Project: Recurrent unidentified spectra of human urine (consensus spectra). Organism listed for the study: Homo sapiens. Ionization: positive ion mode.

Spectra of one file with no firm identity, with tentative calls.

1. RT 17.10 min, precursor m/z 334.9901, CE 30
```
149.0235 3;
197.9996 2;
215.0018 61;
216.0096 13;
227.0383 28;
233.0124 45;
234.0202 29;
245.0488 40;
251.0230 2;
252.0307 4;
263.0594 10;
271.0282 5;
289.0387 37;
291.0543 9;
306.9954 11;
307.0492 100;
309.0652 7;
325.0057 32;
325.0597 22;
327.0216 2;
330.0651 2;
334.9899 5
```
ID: Reads as metal adduct ion.

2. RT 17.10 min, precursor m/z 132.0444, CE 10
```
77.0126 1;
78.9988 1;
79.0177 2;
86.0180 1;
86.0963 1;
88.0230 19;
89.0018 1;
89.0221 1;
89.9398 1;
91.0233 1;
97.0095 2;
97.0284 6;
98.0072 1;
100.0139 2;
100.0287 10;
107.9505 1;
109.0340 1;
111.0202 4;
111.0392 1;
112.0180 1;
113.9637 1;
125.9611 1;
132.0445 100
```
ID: Small ions: 79.0177 C5H3O+. No confident formula. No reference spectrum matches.

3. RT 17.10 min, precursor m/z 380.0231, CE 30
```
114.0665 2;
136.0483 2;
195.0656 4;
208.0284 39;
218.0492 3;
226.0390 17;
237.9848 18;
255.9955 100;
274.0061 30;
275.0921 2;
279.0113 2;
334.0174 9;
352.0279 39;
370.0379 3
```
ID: Precursor loses CO to 352.0279. Formula candidates: C11H16N3O6P2S+ (92% of fragment height). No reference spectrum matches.

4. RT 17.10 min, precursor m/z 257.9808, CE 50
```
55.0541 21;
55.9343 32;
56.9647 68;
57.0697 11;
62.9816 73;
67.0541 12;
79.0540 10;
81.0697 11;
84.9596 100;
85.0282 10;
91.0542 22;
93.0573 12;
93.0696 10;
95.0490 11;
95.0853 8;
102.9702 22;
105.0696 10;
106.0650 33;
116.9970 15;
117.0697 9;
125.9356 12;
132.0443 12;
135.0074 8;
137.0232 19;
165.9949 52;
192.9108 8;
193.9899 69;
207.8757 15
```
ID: Small ions: 137.0232 C7H5O3+, 57.0697 C4H9+, 55.0541 C4H7+. No confident formula. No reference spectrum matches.

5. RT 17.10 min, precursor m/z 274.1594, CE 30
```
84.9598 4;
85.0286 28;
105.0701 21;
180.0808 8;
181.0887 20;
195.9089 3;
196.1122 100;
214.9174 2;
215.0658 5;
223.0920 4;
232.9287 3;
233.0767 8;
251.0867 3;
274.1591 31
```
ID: Precursor loses C6H6 to 196.1122. Formula candidates: C20H20N+ (47% of fragment height). If right, neutral C20H19N, [M+H]+. Assuming C20H20N+: fragments: 196.1122 C14H14N+, 180.0808 C13H10N+, 105.0701 C8H9+. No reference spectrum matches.

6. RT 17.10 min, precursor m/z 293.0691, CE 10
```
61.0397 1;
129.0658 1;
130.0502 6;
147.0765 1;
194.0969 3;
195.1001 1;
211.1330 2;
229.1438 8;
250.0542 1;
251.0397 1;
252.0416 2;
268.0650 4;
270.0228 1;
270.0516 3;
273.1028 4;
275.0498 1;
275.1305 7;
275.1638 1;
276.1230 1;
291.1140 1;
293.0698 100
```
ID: Small ions: 129.0658 C5H9N2O2+. No confident formula. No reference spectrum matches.

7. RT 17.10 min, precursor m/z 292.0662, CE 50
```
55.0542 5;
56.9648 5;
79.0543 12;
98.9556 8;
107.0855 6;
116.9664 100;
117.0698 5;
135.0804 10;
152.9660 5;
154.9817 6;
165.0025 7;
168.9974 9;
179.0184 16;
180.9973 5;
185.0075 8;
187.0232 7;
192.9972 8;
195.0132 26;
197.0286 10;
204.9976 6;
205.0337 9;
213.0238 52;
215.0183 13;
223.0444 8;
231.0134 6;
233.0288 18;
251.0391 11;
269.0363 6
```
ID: Small ions: 79.0543 C6H7+, 55.0542 C4H7+. No confident formula. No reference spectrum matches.

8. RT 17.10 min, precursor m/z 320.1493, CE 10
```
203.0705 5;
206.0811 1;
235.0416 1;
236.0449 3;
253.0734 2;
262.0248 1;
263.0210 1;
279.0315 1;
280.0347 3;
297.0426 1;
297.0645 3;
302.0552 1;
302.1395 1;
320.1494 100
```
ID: Best ion formula, uncertain: C17H22NO5+.

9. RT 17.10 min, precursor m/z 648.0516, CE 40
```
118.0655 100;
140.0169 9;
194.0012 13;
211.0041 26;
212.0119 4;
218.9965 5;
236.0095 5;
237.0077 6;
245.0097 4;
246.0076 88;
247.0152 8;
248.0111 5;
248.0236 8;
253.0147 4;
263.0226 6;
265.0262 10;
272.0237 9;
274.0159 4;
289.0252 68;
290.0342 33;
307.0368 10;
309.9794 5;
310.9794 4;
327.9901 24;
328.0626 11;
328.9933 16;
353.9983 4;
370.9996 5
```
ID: Formula candidates: C15H28N3O19P2S+ (100% of fragment height). Assuming C15H28N3O19P2S+: fragment formulas: 211.0041 C4H9N2O4P2+, 140.0169 C6H6NOS+, 118.0655 C8H8N+. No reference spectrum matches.

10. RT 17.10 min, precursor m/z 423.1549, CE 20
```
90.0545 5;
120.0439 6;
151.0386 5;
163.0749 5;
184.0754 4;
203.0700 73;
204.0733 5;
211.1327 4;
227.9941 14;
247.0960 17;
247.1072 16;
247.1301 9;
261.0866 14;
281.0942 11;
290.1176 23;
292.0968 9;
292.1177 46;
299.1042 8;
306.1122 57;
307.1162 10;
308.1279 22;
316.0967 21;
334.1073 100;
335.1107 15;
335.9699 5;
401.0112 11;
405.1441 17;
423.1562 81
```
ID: Best ion formula, uncertain: C23H23N2O6+.
Peak formulas, by exact mass: 90.0545 C3H8NO2+ | 120.0439 C7H6NO+ | 151.0386 C8H7O3+ | 163.0749 C10H11O2+ | 184.0754 C12H10NO+ | 203.0700 C12H11O3+ | 247.0960 C14H15O4+ | 247.1072 C13H15N2O3+ | 261.0866 C13H13N2O4+ | 290.1176 C19H16NO2+ | 292.0968 C18H14NO3+ | 292.1177 C15H18NO5+ | 306.1122 C19H16NO3+ | 308.1279 C19H18NO3+ | 316.0967 C20H14NO3+ | 334.1073 C20H16NO4+ (loss of C3H7NO2) | 405.1441 C23H21N2O5+ (loss of H2O) | 423.1562 C23H23N2O6+ (precursor)

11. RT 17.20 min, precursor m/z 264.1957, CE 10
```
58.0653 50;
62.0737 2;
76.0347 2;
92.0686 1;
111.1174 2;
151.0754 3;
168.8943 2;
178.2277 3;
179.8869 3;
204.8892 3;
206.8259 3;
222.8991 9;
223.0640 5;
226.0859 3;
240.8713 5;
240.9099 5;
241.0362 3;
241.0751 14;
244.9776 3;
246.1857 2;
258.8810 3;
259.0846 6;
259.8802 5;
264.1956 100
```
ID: [M+H]+ of C16H25NO2; a weak lead is Tramadol, COc1cccc(C2(O)CCCCC2CN(C)C)c1 or something close to it.
Peak formulas, by exact mass: 58.0653 C3H8N+ | 151.0754 C9H11O2+ | 264.1956 C16H26NO2+ (precursor)
Ranked candidates for C16H25NO2 [M+H]+: 0.44 Tramadol, COc1cccc(C2(O)CCCCC2CN(C)C)c1 | 0.15 Desvenlafaxine, CN(C)CC(c1ccc(O)cc1)C1(O)CCCCC1 | 0.05 CC1CCCC(CN(C)C)C1(O)c1cccc(O)c1 | 0.03 CC1CCC(CN(C)C)C(O)(c2cccc(O)c2)C1 | 0.33 not listed

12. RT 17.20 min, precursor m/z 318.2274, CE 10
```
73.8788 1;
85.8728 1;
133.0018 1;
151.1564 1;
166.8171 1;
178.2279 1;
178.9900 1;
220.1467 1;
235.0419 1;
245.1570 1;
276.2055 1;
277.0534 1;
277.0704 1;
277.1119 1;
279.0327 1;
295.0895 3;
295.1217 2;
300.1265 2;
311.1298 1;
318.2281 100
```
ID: The ion is C16H32NO5+. This scan alone may not settle the call.

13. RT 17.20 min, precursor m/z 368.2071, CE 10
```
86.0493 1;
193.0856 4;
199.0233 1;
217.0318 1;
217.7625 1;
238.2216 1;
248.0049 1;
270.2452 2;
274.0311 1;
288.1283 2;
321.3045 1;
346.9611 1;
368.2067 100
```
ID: Best ion formula, uncertain: C19H30NO6+. This scan alone may not settle the call.

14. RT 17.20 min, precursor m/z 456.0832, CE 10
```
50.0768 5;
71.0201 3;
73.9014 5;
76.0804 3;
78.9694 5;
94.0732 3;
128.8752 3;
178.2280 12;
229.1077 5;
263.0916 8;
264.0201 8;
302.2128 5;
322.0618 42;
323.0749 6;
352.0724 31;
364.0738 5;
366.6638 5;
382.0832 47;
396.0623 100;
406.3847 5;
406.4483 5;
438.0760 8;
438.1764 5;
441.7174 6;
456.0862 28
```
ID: Precursor loses C2H4O2 to 396.0623, C2H2O3 to 382.0832. No confident formula. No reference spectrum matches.

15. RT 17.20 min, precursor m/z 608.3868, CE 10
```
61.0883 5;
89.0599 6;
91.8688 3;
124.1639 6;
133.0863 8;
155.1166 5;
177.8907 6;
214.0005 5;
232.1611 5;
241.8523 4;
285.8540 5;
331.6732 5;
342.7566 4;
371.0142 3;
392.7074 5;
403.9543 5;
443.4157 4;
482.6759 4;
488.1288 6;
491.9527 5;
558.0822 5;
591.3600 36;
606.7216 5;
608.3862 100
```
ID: Precursor loses NH3 to 591.3600. Small ions: 133.0863 C6H13O3+, 89.0599 C4H9O2+. Possible markers: 133.0863 (polyethylene glycol unit), 89.0599 (polyethylene glycol unit). No confident formula. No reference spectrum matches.

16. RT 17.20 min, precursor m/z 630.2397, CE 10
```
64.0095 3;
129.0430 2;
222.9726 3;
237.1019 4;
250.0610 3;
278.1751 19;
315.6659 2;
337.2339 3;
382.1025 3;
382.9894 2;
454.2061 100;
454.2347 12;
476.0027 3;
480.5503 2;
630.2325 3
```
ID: Best ion formula, uncertain: C28H40NO15+.
Peak formulas, by exact mass: 278.1751 C16H24NO3+ | 454.2347 C27H34O6+•

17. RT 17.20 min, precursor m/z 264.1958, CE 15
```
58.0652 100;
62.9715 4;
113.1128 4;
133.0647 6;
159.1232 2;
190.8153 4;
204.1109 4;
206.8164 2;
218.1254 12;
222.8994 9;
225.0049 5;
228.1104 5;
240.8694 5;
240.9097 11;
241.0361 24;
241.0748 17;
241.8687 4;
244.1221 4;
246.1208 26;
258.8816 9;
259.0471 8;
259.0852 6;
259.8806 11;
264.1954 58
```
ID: Tentatively Tramadol, COc1cccc(C2(O)CCCCC2CN(C)C)c1 (C16H25NO2, [M+H]+).
Peak formulas, by exact mass: 58.0652 C3H8N+ | 133.0647 C9H9O+ | 264.1954 C16H26NO2+ (precursor)
Ranked candidates for C16H25NO2 [M+H]+: 0.54 Tramadol, COc1cccc(C2(O)CCCCC2CN(C)C)c1 | 0.06 Desvenlafaxine, CN(C)CC(c1ccc(O)cc1)C1(O)CCCCC1 | 0.04 CC1CCCC(CN(C)C)C1(O)c1cccc(O)c1 | 0.36 not listed

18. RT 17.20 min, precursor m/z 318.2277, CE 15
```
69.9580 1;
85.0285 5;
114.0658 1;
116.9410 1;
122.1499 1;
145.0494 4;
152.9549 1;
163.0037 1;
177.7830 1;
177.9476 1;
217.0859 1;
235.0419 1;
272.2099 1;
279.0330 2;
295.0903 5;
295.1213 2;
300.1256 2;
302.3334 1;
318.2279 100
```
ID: The ion is C16H32NO5+. This scan alone may not settle the call.

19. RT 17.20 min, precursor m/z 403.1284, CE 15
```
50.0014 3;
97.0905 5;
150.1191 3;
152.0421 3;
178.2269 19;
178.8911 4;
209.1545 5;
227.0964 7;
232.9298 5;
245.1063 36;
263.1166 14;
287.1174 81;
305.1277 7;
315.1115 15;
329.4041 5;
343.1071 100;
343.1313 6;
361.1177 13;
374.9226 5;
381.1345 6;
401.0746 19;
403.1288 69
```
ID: Precursor loses C2H2O to 361.1177, C2H4O2 to 343.1071. No confident formula. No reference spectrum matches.
